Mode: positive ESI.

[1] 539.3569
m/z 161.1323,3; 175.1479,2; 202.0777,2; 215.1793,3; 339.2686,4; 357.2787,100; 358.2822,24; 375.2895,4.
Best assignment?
Tentative composition C28H52NaO8+. This ion alone may not settle the call. Eluted at 19.0 min. CE 25.

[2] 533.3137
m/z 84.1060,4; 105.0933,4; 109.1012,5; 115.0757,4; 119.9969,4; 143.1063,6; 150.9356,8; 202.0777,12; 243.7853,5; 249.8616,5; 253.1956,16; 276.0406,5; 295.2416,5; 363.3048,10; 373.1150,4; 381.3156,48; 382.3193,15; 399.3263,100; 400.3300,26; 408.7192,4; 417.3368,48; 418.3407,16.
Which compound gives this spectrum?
The ion is C27H49O8S+. Eluted at 18.8 min. CE 25.

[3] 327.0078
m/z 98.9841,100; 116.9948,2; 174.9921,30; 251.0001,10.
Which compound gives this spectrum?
Tentative composition C9H19Cl3O4P+. (p = 0.80). Eluted at 19.1 min. CE 25.
Chance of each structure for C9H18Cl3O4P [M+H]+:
- Tris(2-chloropropyl) phosphate, CC(Cl)COP(=O)(OCC(C)Cl)OCC(C)Cl (0.19)
- Tris(1-chloro-2-propyl)phosphate, CC(CCl)OP(=O)(OC(C)CCl)OC(C)CCl (0.17)
- bis(1-chloropropan-2-yl) 2-chloropropyl phosphate, CC(Cl)COP(=O)(OC(C)CCl)OC(C)CCl (0.06)
- 1-chloropropan-2-yl bis(2-chloropropyl) phosphate, CC(Cl)COP(=O)(OCC(C)Cl)OC(C)CCl (0.04)
- Tris(3-chloropropyl) phosphate, O=P(OCCCCl)(OCCCCl)OCCCCl (0.04)
- none of these (0.50)

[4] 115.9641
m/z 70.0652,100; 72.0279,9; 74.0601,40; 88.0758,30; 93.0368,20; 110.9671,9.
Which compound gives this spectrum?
Unassigned. Eluted at 19.2 min. CE 25.

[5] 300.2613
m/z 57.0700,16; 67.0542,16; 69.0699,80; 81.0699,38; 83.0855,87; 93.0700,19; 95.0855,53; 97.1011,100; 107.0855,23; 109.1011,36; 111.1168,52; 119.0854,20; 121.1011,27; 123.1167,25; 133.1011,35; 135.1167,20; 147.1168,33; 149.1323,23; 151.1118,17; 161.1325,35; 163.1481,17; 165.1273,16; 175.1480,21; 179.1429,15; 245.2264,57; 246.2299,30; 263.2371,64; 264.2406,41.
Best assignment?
The ion is C18H35O3+. What was isolated is the M+1 isotope of that ion. (p = 0.98). Eluted at 19.1 min. CE 25.

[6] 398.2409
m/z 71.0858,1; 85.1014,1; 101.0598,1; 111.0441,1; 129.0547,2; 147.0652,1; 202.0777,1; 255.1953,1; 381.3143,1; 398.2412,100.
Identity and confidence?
Likely CC(C)(C)C(=O)Nc1cc(NC(=O)C(C)(C)C)cc(NC(=O)C(C)(C)C)c1 (C21H33N3O3, [M+Na]+). This ion alone may not settle the call. (p = 0.72). Eluted at 19.3 min. CE 25.
Annotated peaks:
- 71.0858 = C5H11+
- 85.1014 = C6H13+
- 101.0598 = C5H9O2+
- 111.0441 = C6H7O2+
- 129.0547 = C6H9O3+
- 255.1953 = C15H27O3+ (C6H6N3Na lost)
- 398.2412 = C21H33N3NaO3+ (precursor)

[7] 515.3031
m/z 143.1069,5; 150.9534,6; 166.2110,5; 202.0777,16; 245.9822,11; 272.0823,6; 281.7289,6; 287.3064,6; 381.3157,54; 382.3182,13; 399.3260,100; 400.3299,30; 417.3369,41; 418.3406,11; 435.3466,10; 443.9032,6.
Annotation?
The ion is C27H47O7S+. Eluted at 18.9 min. CE 25.

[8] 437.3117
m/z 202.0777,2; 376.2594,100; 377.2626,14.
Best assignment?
Formula candidates: C23H41N4O4+, score 0.38. Eluted at 19.3 min. CE 25.

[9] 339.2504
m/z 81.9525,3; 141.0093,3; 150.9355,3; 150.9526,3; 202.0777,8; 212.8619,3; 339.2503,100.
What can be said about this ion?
The ion is C18H36NaO4+. This ion alone may not settle the call. Eluted at 19.1 min. CE 25.

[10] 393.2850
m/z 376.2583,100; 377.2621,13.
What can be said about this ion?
Likely formula C21H33N3O3 ([M+NH4]+, ion C21H37N4O3+). (p = 0.88). Eluted at 19.3 min. CE 25.
Chance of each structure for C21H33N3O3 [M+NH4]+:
- CC(C)(C)C(=O)Nc1cc(NC(=O)C(C)(C)C)cc(NC(=O)C(C)(C)C)c1 (0.55)
- N-[3,5-bis(2-methylbutanoylamino)phenyl]-2-methylbutanamide, CCC(C)C(=O)Nc1cc(NC(=O)C(C)CC)cc(NC(=O)C(C)CC)c1 (0.05)
- none of these (0.40)
Annotated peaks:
- 376.2583 = C21H34N3O3+ (NH3 lost)

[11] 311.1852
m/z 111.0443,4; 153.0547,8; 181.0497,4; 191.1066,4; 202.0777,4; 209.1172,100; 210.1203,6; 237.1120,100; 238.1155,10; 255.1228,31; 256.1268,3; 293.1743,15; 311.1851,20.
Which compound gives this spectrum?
Likely formula C17H26O5 ([M+H]+, ion C17H27O5+). (p = 0.83). Eluted at 19.0 min. CE 25.
Annotated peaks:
- 153.0547 = C8H9O3+ (C9H18O2 lost)
- 209.1172 = C12H17O3+ (C5H10O2 lost)
- 237.1120 = C13H17O4+ (C4H10O lost)
- 255.1228 = C13H19O5+ (C4H8 lost)
- 293.1743 = C17H25O4+ (H2O lost)
- 311.1851 = C17H27O5+ (precursor)

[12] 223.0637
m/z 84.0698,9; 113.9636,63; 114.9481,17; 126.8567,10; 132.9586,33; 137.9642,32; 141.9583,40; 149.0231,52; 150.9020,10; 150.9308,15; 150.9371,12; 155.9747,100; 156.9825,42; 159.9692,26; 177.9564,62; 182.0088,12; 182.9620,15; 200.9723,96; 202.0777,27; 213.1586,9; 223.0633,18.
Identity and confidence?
Reads as inorganic or metal-containing ion. (p = 0.80). Eluted at 19.2 min. CE 25.

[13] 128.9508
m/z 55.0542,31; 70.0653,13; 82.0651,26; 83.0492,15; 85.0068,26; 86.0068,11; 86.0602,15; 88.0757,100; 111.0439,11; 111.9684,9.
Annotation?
Unassigned. The spectrum may be mixed. Eluted at 19.0 min. CE 25.

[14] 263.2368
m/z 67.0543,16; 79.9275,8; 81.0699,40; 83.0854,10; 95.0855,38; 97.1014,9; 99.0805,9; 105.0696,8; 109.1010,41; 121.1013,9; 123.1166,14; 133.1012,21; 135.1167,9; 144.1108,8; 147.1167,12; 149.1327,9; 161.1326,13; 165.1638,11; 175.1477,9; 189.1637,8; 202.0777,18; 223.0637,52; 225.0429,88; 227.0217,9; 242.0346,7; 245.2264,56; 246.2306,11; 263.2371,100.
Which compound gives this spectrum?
The ion is C18H31O+. (p = 1.00). Eluted at 19.1 min. CE 25.
Annotated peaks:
- 67.0543 = C5H7+ (C13H24O lost)
- 81.0699 = C6H9+ (C12H22O lost)
- 83.0854 = C6H11+ (C12H20O lost)
- 95.0855 = C7H11+ (C11H20O lost)
- 97.1014 = C7H13+ (C11H18O lost)
- 99.0805 = C6H11O+ (C12H20 lost)
- 105.0696 = C8H9+ (C10H22O lost)
- 109.1010 = C8H13+ (C10H18O lost)
- 121.1013 = C9H13+ (C9H18O lost)
- 123.1166 = C9H15+ (C9H16O lost)
- 133.1012 = C10H13+ (C8H18O lost)
- 135.1167 = C10H15+ (C8H16O lost)
- 147.1167 = C11H15+ (C7H16O lost)
- 149.1327 = C11H17+ (C7H14O lost)
- 161.1326 = C12H17+ (C6H14O lost)
- 165.1638 = C12H21+ (C6H10O lost)
- 175.1477 = C13H19+ (C5H12O lost)
- 189.1637 = C14H21+ (C4H10O lost)
- 245.2264 = C18H29+ (H2O lost)
- 263.2371 = C18H31O+ (precursor)

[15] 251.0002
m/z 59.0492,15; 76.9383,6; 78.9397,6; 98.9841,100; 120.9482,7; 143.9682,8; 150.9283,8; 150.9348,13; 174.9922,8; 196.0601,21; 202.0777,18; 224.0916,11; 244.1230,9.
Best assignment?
Likely formula C6H13Cl2O4P ([M+H]+, ion C6H14Cl2O4P+). Likely class: Organic phosphoric acids and derivatives. (p = 0.73). Eluted at 19.1 min. CE 25.
Chance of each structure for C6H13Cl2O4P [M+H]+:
- Bis-(1-chloro-2-propyl) phosphate, CC(CCl)OP(=O)(O)OC(C)CCl (0.45)
- none of these (0.55)
Annotated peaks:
- 59.0492 = C3H7O+ (C3H7Cl2O3P lost)

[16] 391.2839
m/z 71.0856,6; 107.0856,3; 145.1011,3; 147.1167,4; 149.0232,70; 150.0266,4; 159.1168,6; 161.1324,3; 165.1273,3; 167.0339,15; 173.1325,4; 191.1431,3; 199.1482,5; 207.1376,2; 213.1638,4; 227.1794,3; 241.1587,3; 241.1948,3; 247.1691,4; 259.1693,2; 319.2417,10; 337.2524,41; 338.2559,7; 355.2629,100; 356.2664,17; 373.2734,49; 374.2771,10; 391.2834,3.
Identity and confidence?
[M+H]+ of C24H38O4; probably 12-Ketolithocholic acid, CC(CCC(=O)O)C1CCC2C3CCC4CC(O)CCC4(C)C3CC(=O)C12C or a near isomer. (p = 0.74). Eluted at 18.9 min. CE 25.
Chance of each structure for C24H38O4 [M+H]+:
- 12-Ketolithocholic acid, CC(CCC(=O)O)C1CCC2C3CCC4CC(O)CCC4(C)C3CC(=O)C12C (0.14)
- 3beta-Hydroxy-11-oxo-5beta-cholan-24-oic Acid, CC(CCC(=O)O)C1CCC2C3CCC4CC(O)CCC4(C)C3C(=O)CC12C (0.12)
- 3alpha,7beta-Dihydroxy-5beta-chol-22-en-24-oic Acid, CC(C=CC(=O)O)C1CCC2C3C(O)CC4CC(O)CCC4(C)C3CCC12C (0.06)
- 7beta-Hydroxy-12-oxo-5beta-cholan-24-oic Acid, CC(CCC(=O)O)C1CCC2C3C(O)CC4CCCCC4(C)C3CC(=O)C12C (0.05)
- none of these (0.63)
Annotated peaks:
- 71.0856 = C5H11+
- 147.1167 = C11H15+
- 149.0232 = C8H5O3+
- 159.1168 = C12H15+
- 167.0339 = C8H7O4+
- 173.1325 = C13H17+
- 199.1482 = C15H19+ (C9H20O4 lost)
- 319.2417 = C24H31+ (H8O4 lost)
- 337.2524 = C24H33O+ (3 H2O lost)
- 355.2629 = C24H35O2+ (2 H2O lost)
- 373.2734 = C24H37O3+ (H2O lost)
- 391.2834 = C24H39O4+ (precursor)

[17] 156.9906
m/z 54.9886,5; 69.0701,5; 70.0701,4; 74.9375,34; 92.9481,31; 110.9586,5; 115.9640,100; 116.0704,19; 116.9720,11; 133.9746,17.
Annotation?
Reads as inorganic or metal-containing ion. (p = 0.80). Eluted at 19.3 min. CE 25.

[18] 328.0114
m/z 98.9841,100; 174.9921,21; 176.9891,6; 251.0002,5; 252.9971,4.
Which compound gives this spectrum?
Tentative composition C9H19Cl3O4P+. What was isolated is the M+1 isotope of that ion. (p = 0.77). Eluted at 19.1 min. CE 25.

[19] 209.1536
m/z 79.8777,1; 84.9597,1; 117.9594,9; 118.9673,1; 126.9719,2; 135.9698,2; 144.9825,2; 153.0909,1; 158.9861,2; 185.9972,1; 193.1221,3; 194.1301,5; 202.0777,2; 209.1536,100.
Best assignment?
Tentative composition C13H21O2+. The call may need more than this one scan. Eluted at 18.8 min. CE 25.

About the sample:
Source: Homo sapiens
Acquired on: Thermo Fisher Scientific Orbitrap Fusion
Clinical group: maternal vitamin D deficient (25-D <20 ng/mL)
Extract: methanol
Material: infant stool
This injection: chromatography: Reversed phase; Phenomenex Luna C18 (100 mm x 1 mm, 3-micron, 100 angstrom Pore); sample source: Infant Stool MS Ionization
Title: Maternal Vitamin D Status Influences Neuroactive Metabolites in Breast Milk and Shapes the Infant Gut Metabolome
